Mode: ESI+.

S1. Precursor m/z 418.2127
peak 95.086 I=3
peak 130.066 I=100 [C9H8N+]
peak 131.069 I=9
peak 229.134 I=11 [C14H17N2O+ (C11H11NO2 lost)]
peak 271.144 I=3
peak 289.155 I=65 [C16H21N2O3+ (C9H7N lost)]
peak 290.158 I=12
peak 301.155 I=16 [C17H21N2O3+ (C8H7N lost)]
peak 418.212 I=6 [C25H28N3O3+ (precursor)]
Assignment: Likely formula C25H27N3O3 ([M+H]+, ion C25H28N3O3+). (p = 0.88). Observed at 4.5 min.

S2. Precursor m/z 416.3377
peak 57.070 I=8 [C4H9+]
peak 71.086 I=8 [C5H11+]
peak 81.070 I=14 [C6H9+]
peak 83.086 I=6 [C6H11+]
peak 85.065 I=7 [C5H9O+]
peak 85.101 I=8 [C6H13+]
peak 95.086 I=20 [C7H11+]
peak 97.065 I=6 [C6H9O+]
peak 105.070 I=8 [C8H9+]
peak 107.086 I=12 [C8H11+]
peak 109.101 I=16 [C8H13+]
peak 111.045 I=7 [C6H7O2+]
peak 118.086 I=9 [C5H12NO2+]
peak 121.102 I=10 [C9H13+]
peak 123.117 I=7 [C9H15+]
peak 125.096 I=19 [C8H13O+]
peak 129.055 I=10 [C6H9O3+]
peak 130.066 I=100 [C9H8N+]
peak 133.102 I=10 [C10H13+]
peak 135.117 I=9 [C10H15+]
peak 147.117 I=9 [C11H15+]
peak 149.096 I=5 [C10H13O+]
peak 151.112 I=6 [C10H15O+]
peak 161.133 I=8 [C12H17+]
peak 162.113 I=13 [C7H16NO3+]
peak 185.133 I=6 [C14H17+]
peak 213.164 I=8 [C16H21+]
peak 215.180 I=16 [C16H23+]
peak 229.134 I=15
peak 273.222 I=16
peak 287.140 I=6
peak 289.155 I=81
peak 299.237 I=6 [C21H31O+ (C2H15NO4 lost)]
peak 301.155 I=14
peak 343.118 I=7
peak 381.171 I=7
Assignment: Best ion formula, uncertain: C23H46NO5+. This spectrum alone may not be enough to confirm it. (p = 0.53). Observed at 4.5 min.

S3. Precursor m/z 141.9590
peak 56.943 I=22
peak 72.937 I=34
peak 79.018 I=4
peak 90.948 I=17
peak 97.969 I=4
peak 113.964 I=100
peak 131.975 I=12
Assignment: Reads as inorganic or metal-containing ion. (p = 0.80). Observed at 4.5 min.

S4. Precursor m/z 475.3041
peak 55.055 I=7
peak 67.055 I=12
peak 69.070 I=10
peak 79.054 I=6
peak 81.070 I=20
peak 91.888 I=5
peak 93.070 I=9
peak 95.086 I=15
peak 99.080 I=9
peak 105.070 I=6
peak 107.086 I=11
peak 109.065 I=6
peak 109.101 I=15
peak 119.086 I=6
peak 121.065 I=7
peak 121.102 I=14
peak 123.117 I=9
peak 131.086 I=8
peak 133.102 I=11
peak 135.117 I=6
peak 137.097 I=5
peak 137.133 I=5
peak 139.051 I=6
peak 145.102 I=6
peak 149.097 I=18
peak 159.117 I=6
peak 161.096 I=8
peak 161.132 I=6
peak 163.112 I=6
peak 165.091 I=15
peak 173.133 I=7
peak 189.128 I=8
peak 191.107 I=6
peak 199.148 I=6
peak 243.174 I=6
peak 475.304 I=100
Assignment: By mass alone: 173.133 C13H17+, 161.132 C12H17+, 159.117 C12H15+, 149.097 C10H13O+, 145.102 C11H13+, 139.051 C6H7N2O2+, 137.133 C10H17+, 137.097 C9H13O+, 135.117 C10H15+, 133.102 C10H13+, 131.086 C10H11+, 123.117 C9H15+, 121.102 C9H13+, 121.065 C8H9O+, 119.086 C9H11+, 109.101 C8H13+, 109.065 C7H9O+, 107.086 C8H11+, 105.070 C8H9+, 99.080 C6H11O+, 95.086 C7H11+, 93.070 C7H9+, 81.070 C6H9+, 79.054 C6H7+, 69.070 C5H9+, 67.055 C5H7+, 55.055 C4H7+. Ranked ion formulas (unconfirmed): C28H43O6+ (100% of fragment height). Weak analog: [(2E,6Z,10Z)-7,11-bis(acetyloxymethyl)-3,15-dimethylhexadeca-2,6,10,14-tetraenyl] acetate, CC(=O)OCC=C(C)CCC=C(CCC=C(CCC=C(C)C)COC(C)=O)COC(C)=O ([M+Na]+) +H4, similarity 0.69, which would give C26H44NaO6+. Observed at 4.6 min.

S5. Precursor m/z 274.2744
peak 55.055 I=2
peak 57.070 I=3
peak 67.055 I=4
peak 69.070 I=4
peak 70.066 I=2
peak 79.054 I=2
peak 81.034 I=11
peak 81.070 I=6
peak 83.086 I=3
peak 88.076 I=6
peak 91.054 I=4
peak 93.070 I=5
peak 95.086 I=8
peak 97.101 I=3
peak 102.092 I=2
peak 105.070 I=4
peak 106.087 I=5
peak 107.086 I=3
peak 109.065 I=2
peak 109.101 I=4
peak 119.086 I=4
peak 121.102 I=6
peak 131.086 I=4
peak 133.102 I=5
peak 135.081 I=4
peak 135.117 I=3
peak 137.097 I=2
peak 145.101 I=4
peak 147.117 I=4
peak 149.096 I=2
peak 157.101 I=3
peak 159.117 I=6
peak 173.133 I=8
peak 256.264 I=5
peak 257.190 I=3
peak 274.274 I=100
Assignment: Best ion formula, uncertain: C16H36NO2+. Observed at 4.6 min.

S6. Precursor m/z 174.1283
peak 54.989 I=1
peak 55.055 I=1 [C4H7+ (C8H9N lost)]
peak 57.904 I=1
peak 61.026 I=1
peak 80.116 I=1
peak 81.070 I=1 [C6H9+ (C6H7N lost)]
peak 86.097 I=4 [C5H12N+ (C7H4 lost)]
peak 88.924 I=1
peak 91.888 I=2
peak 105.070 I=2 [C8H9+ (C4H7N lost)]
peak 108.050 I=1
peak 118.065 I=4 [C8H8N+ (C4H8 lost)]
peak 119.086 I=5 [C9H11+ (C3H5N lost)]
peak 119.979 I=1
peak 132.081 I=20 [C9H10N+ (C3H6 lost)]
peak 133.102 I=4 [C10H13+ (C2H3N lost)]
peak 145.089 I=1
peak 147.117 I=2 [C11H15+ (HCN lost)]
peak 157.102 I=2 [C12H13+ (NH3 lost)]
peak 159.104 I=4 [C11H13N+•]
peak 174.128 I=100 [C12H16N+ (precursor)]
Assignment: Likely formula C12H15N ([M+H]+, ion C12H16N+). (p = 0.89). Observed at 4.6 min.
Structure candidates for C12H15N [M+H]+, most likely first: 2,2,4-Trimethyl-1,2-dihydroquinoline, CC1=CC(C)(C)Nc2ccccc21 (26%); 6,8-dimethyl-4-methylidenenona-2,5,7-trienenitrile, C=C(C=CC#N)C=C(C)C=C(C)C (3%); not listed (71%)

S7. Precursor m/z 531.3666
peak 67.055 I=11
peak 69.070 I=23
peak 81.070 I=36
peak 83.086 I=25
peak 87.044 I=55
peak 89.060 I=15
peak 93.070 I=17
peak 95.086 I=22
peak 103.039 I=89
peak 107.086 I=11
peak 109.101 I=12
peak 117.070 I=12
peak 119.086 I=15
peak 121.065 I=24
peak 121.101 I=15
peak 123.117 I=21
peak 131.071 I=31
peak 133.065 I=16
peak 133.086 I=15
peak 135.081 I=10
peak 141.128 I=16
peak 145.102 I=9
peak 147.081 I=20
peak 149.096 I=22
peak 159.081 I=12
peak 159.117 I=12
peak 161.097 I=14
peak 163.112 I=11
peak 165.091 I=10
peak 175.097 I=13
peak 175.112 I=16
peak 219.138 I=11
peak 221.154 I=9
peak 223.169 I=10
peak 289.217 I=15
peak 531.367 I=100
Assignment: By mass alone: 163.112 C11H15O+, 159.117 C12H15+, 149.096 C10H13O+, 145.102 C11H13+, 141.128 C9H17O+, 135.081 C9H11O+, 133.086 C6H13O3+, 131.071 C6H11O3+, 123.117 C9H15+, 121.101 C9H13+, 121.065 C8H9O+, 119.086 C9H11+, 117.070 C9H9+, 109.101 C8H13+, 107.086 C8H11+, 103.039 C4H7O3+, 95.086 C7H11+, 93.070 C7H9+, 89.060 C4H9O2+, 87.044 C4H7O2+, 83.086 C6H11+, 81.070 C6H9+, 69.070 C5H9+, 67.055 C5H7+. Commonly read as 133.086 (polyethylene glycol unit), 89.060 (polyethylene glycol unit), though other structures fit. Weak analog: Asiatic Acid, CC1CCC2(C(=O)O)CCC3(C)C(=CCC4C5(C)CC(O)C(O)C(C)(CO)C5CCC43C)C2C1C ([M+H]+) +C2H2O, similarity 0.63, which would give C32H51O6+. Observed at 4.6 min.

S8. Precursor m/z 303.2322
peak 55.055 I=10 [C4H7+]
peak 67.055 I=10 [C5H7+]
peak 69.070 I=17 [C5H9+]
peak 79.054 I=9 [C6H7+]
peak 81.070 I=37 [C6H9+]
peak 83.086 I=10 [C6H11+]
peak 86.097 I=8
peak 90.977 I=100
peak 91.054 I=10 [C7H7+]
peak 91.888 I=9
peak 93.070 I=16 [C7H9+]
peak 95.086 I=25 [C7H11+]
peak 97.101 I=10 [C7H13+]
peak 105.070 I=14 [C8H9+ (C12H22O2 lost)]
peak 107.086 I=13 [C8H11+ (C12H20O2 lost)]
peak 109.101 I=21 [C8H13+ (C12H18O2 lost)]
peak 111.117 I=6 [C8H15+ (C12H16O2 lost)]
peak 119.086 I=16 [C9H11+ (C11H20O2 lost)]
peak 121.102 I=33 [C9H13+ (C11H18O2 lost)]
peak 123.081 I=8 [C8H11O+ (C12H20O lost)]
peak 123.117 I=8 [C9H15+ (C11H16O2 lost)]
peak 124.076 I=12
peak 125.096 I=7 [C8H13O+ (C12H18O lost)]
peak 133.101 I=14 [C10H13+ (C10H18O2 lost)]
peak 135.117 I=15 [C10H15+ (C10H16O2 lost)]
peak 147.117 I=11 [C11H15+ (C9H16O2 lost)]
peak 149.096 I=77 [C10H13O+ (C10H18O lost)]
peak 149.133 I=13 [C11H17+ (C9H14O2 lost)]
peak 159.117 I=11 [C12H15+ (C8H16O2 lost)]
peak 161.133 I=14 [C12H17+ (C8H14O2 lost)]
peak 180.102 I=97
peak 187.148 I=8 [C14H19+ (C6H12O2 lost)]
peak 189.164 I=9 [C14H21+ (C6H10O2 lost)]
peak 217.195 I=8 [C16H25+ (C4H6O2 lost)]
peak 229.195 I=14 [C17H25+ (C3H6O2 lost)]
peak 303.233 I=23 [C20H31O2+ (precursor)]
Assignment: Composition C20H31O2+; not identified further. (p = 1.00). Observed at 4.6 min.

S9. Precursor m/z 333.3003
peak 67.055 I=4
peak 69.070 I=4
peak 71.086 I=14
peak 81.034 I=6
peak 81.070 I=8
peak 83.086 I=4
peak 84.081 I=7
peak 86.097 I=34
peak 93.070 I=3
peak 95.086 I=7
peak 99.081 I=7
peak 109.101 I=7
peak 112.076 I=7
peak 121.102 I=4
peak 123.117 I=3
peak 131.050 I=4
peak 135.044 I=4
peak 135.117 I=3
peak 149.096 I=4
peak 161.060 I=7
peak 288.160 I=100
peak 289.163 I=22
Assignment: By mass alone: 112.076 C6H10NO+, 109.101 C8H13+, 99.081 C6H11O+, 95.086 C7H11+, 86.097 C5H12N+, 84.081 C5H10N+, 81.070 C6H9+, 81.034 C5H5O+, 71.086 C5H11+. Commonly read as 86.097 (leucine or isoleucine immonium), though other structures fit. Observed at 4.6 min.

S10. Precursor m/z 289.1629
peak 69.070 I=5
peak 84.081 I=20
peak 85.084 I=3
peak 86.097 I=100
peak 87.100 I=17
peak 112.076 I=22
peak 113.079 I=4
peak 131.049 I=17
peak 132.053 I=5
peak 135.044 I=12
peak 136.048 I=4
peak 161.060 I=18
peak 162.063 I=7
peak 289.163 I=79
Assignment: Best ion formula, uncertain: C17H22NO3+. The selected precursor is its M+1 isotope peak. (p = 0.58). Observed at 4.6 min.

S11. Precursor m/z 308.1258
peak 52.960 I=1
peak 67.055 I=1 [C5H7+]
peak 79.054 I=1 [C6H7+]
peak 81.070 I=2 [C6H9+]
peak 87.008 I=1 [C3H3O3+]
peak 90.977 I=1
peak 91.054 I=1 [C7H7+]
peak 93.070 I=1 [C7H9+]
peak 95.086 I=2 [C7H11+]
peak 95.997 I=1
peak 97.065 I=1 [C6H9O+]
peak 99.080 I=1 [C6H11O+]
peak 107.086 I=1 [C8H11+]
peak 109.101 I=2 [C8H13+ (C9H6NNaO3 lost)]
peak 121.102 I=2 [C9H13+ (C8H6NNaO3 lost)]
peak 130.120 I=1
peak 137.060 I=1 [C8H9O2+ (C9H10NNaO lost)]
peak 142.086 I=1 [C7H12NO2+ (C10H7NaO lost)]
peak 147.117 I=1 [C11H15+ (C6H4NNaO3 lost)]
peak 151.076 I=1 [C9H11O2+ (C8H8NNaO lost)]
peak 163.112 I=1 [C11H15O+ (C6H4NNaO2 lost)]
peak 175.112 I=1 [C12H15O+ (C5H4NNaO2 lost)]
peak 182.118 I=2 [C10H16NO2+ (C7H3NaO lost)]
peak 194.051 I=1
peak 200.078 I=1
peak 252.232 I=1
peak 273.185 I=1
peak 275.903 I=1
peak 291.196 I=2
peak 308.126 I=100 [C17H19NNaO3+ (precursor)]
Assignment: Best ion formula, uncertain: C17H19NNaO3+. (p = 0.53). Observed at 4.6 min.
Structure candidates for C17H19NO3 [M+Na]+, most likely first: C=CCn1c(CCC(=O)O)ccc1-c1ccc(OC)cc1 (14%); not listed (86%)

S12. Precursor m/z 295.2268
peak 57.070 I=24 [C4H9+]
peak 67.055 I=63 [C5H7+]
peak 69.070 I=42 [C5H9+]
peak 71.050 I=27 [C4H7O+]
peak 71.086 I=55 [C5H11+]
peak 79.054 I=24 [C6H7+]
peak 81.070 I=87 [C6H9+]
peak 83.086 I=33 [C6H11+]
peak 90.977 I=94
peak 91.054 I=20 [C7H7+]
peak 93.070 I=45 [C7H9+]
peak 95.086 I=92 [C7H11+]
peak 97.101 I=36 [C7H13+ (C11H18O3 lost)]
peak 99.081 I=52 [C6H11O+ (C12H20O2 lost)]
peak 107.086 I=40 [C8H11+ (C10H20O3 lost)]
peak 109.101 I=69 [C8H13+ (C10H18O3 lost)]
peak 119.086 I=23 [C9H11+ (C9H20O3 lost)]
peak 121.102 I=64 [C9H13+ (C9H18O3 lost)]
peak 123.117 I=28 [C9H15+ (C9H16O3 lost)]
peak 125.097 I=27 [C8H13O+ (C10H18O2 lost)]
peak 133.102 I=31 [C10H13+ (C8H18O3 lost)]
peak 135.117 I=53 [C10H15+ (C8H16O3 lost)]
peak 137.097 I=25 [C9H13O+ (C9H18O2 lost)]
peak 145.102 I=31 [C11H13+ (C7H18O3 lost)]
peak 147.117 I=21 [C11H15+ (C7H16O3 lost)]
peak 149.133 I=25 [C11H17+ (C7H14O3 lost)]
peak 151.112 I=58 [C10H15O+ (C8H16O2 lost)]
peak 158.964 I=33
peak 159.117 I=20 [C12H15+ (C6H16O3 lost)]
peak 161.133 I=25 [C12H17+ (C6H14O3 lost)]
peak 163.112 I=28 [C11H15O+ (C7H16O2 lost)]
peak 259.206 I=24 [C18H27O+ (2 H2O lost)]
peak 277.217 I=100 [C18H29O2+ (H2O lost)]
peak 278.220 I=23
peak 279.232 I=49
peak 295.226 I=22 [C18H31O3+ (precursor)]
Assignment: Likely formula C18H30O3 ([M+H]+, ion C18H31O3+). (p = 0.83). Observed at 4.6 min.

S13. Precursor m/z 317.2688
peak 55.055 I=34 [C4H7+]
peak 57.070 I=31 [C4H9+]
peak 67.055 I=44 [C5H7+]
peak 69.070 I=100 [C5H9+]
peak 71.086 I=22 [C5H11+]
peak 81.034 I=16 [C5H5O+]
peak 81.070 I=65 [C6H9+]
peak 83.086 I=89 [C6H11+]
peak 91.054 I=22 [C7H7+]
peak 93.070 I=22 [C7H9+]
peak 95.086 I=54 [C7H11+]
peak 97.065 I=13 [C6H9O+]
peak 97.101 I=80 [C7H13+]
peak 105.070 I=20 [C8H9+]
peak 107.086 I=24 [C8H11+]
peak 109.101 I=57 [C8H13+]
peak 111.117 I=47 [C8H15+]
peak 113.060 I=36 [C6H9O2+]
peak 119.086 I=25 [C9H11+ (C9H26O4 lost)]
peak 121.102 I=39 [C9H13+ (C9H24O4 lost)]
peak 123.117 I=19 [C9H15+ (C9H22O4 lost)]
peak 125.133 I=13 [C9H17+ (C9H20O4 lost)]
peak 133.102 I=34 [C10H13+ (C8H24O4 lost)]
peak 135.117 I=28 [C10H15+ (C8H22O4 lost)]
peak 145.102 I=12 [C11H13+ (C7H24O4 lost)]
peak 147.117 I=36 [C11H15+ (C7H22O4 lost)]
peak 149.133 I=27 [C11H17+ (C7H20O4 lost)]
peak 151.112 I=21 [C10H15O+ (C8H22O3 lost)]
peak 161.133 I=36 [C12H17+ (C6H20O4 lost)]
peak 163.148 I=25 [C12H19+ (C6H18O4 lost)]
peak 175.149 I=24
peak 179.143 I=18
peak 189.164 I=14
peak 245.227 I=55 [C18H29+ (H8O4 lost)]
peak 246.230 I=14
peak 263.237 I=53 [C18H31O+ (3 H2O lost)]
Assignment: [M+H]+ of C18H36O4; probably 9,10-Dihydroxystearic acid, CCCCCCCCC(O)C(O)CCCCCCCC(=O)O or a near isomer. Class: Fatty Acyls. (p = 0.83). Observed at 4.6 min.

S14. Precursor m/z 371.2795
peak 67.055 I=13 [C5H7+]
peak 71.086 I=15 [C5H11+]
peak 81.070 I=30 [C6H9+]
peak 83.086 I=9 [C6H11+]
peak 90.977 I=12
peak 91.054 I=11 [C7H7+]
peak 93.070 I=22 [C7H9+]
peak 95.086 I=27 [C7H11+]
peak 99.081 I=9 [C6H11O+]
peak 105.070 I=15 [C8H9+]
peak 107.086 I=27 [C8H11+]
peak 109.101 I=24 [C8H13+]
peak 119.086 I=16 [C9H11+]
peak 121.102 I=21 [C9H13+]
peak 131.086 I=12 [C10H11+]
peak 133.102 I=23 [C10H13+]
peak 135.117 I=15 [C10H15+]
peak 145.102 I=94 [C11H13+]
peak 147.117 I=21 [C11H15+]
peak 149.133 I=32 [C11H17+]
peak 157.101 I=10 [C12H13+]
peak 159.117 I=18 [C12H15+]
peak 161.133 I=17 [C12H17+]
peak 163.148 I=9 [C12H19+]
peak 173.133 I=11 [C13H17+ (C8H22O5 lost)]
peak 185.133 I=12 [C14H17+ (C7H22O5 lost)]
peak 199.149 I=25 [C15H19+ (C6H20O5 lost)]
peak 201.165 I=14 [C15H21+ (C6H18O5 lost)]
peak 213.164 I=17
peak 215.180 I=16
peak 255.174 I=9 [C18H23O+ (C3H16O4 lost)]
peak 273.146 I=17
peak 309.258 I=100
peak 319.243 I=12
peak 337.253 I=21
peak 355.264 I=41
Assignment: Best ion formula, uncertain: C21H39O5+. This spectrum alone may not be enough to confirm it. (p = 0.53). Observed at 4.6 min.

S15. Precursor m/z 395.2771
peak 67.055 I=5 [C5H7+]
peak 69.070 I=5 [C5H9+]
peak 71.086 I=4 [C5H11+]
peak 81.070 I=12 [C6H9+]
peak 93.070 I=6 [C7H9+]
peak 95.049 I=5 [C6H7O+]
peak 95.086 I=11 [C7H11+]
peak 99.044 I=4 [C5H7O2+]
peak 105.070 I=6 [C8H9+]
peak 107.086 I=10 [C8H11+]
peak 109.101 I=5 [C8H13+]
peak 119.086 I=6 [C9H11+]
peak 121.101 I=6 [C9H13+]
peak 131.086 I=6 [C10H11+]
peak 133.102 I=4 [C10H13+]
peak 135.117 I=6 [C10H15+]
peak 145.102 I=10 [C11H13+]
peak 146.105 I=10
peak 147.108 I=5
peak 147.117 I=5 [C11H15+]
peak 149.133 I=6 [C11H17+]
peak 150.136 I=4
peak 155.071 I=12 [C8H11O3+]
peak 159.117 I=4 [C12H15+]
peak 161.133 I=4 [C12H17+]
peak 173.133 I=3 [C13H17+]
peak 185.133 I=4 [C14H17+]
peak 310.261 I=20
peak 311.265 I=7
peak 312.268 I=18
peak 313.272 I=3
peak 335.256 I=9 [C19H36NaO3+ (C2H4O2 lost)]
peak 358.273 I=17
peak 359.277 I=5
peak 376.284 I=8
peak 395.277 I=100 [C21H40NaO5+ (precursor)]
Assignment: Best ion formula, uncertain: C21H40NaO5+. Another ion of the same compound would help confirm this. (p = 0.59). Observed at 4.7 min.

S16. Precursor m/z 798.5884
peak 145.102 I=14 [C11H13+]
peak 149.133 I=6 [C11H17+]
peak 215.180 I=6 [C16H23+]
peak 245.154 I=3
peak 309.258 I=63 [C23H33+]
peak 310.261 I=16
peak 319.243 I=5 [C24H31+]
peak 337.253 I=16 [C24H33O+]
peak 338.256 I=4
peak 355.264 I=55 [C24H35O2+]
peak 356.267 I=13
peak 373.274 I=82 [C24H37O3+]
peak 374.277 I=22
peak 391.285 I=100 [C24H39O4+]
peak 392.288 I=27
Assignment: [2M+NH4]+ of C24H38O4; best candidate, uncertain: 12-Ketolithocholic acid, CC(CCC(=O)O)C1CCC2C3CCC4CC(O)CCC4(C)C3CC(=O)C12C. Class: Steroids and steroid derivatives. Another ion of the same compound would help confirm this. (p = 0.55). Observed at 4.7 min.

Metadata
Sample origin: Homo sapiens
Acquired on: Q Exactive
Material: feces
Material form: lyophilized
Extract: methanol-water (1:1)
Treatment: omnivore diet
Method: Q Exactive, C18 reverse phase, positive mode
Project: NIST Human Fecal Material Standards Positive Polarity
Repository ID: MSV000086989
